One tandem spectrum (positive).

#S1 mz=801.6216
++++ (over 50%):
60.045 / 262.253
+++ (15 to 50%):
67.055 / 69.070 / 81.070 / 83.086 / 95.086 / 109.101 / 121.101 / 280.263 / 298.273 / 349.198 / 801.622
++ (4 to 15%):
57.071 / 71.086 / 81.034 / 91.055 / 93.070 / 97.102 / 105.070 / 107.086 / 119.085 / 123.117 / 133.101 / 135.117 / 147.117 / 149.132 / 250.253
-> Fragments with one fitting formula: 149.132 C11H17+, 123.117 C9H15+, 119.085 C9H11+, 109.101 C8H13+, 107.086 C8H11+, 105.070 C8H9+, 97.102 C7H13+, 95.086 C7H11+, 93.070 C7H9+, 91.055 C7H7+, 83.086 C6H11+, 81.070 C6H9+, 81.034 C5H5O+, 71.086 C5H11+, 69.070 C5H9+, 67.055 C5H7+. Elutes at 50 s.

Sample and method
Source: Euphorbiaceae
Instrument: Q-Exactive Plus
Preparation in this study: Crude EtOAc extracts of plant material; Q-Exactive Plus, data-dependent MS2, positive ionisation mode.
Extract: ethyl acetate
Setting: New Caledonia
Method: Q-Exactive Plus, ddMS2, positive mode
Material: plant crude extract
Study: New Caledonian Euphorbiaceae part1
MassIVE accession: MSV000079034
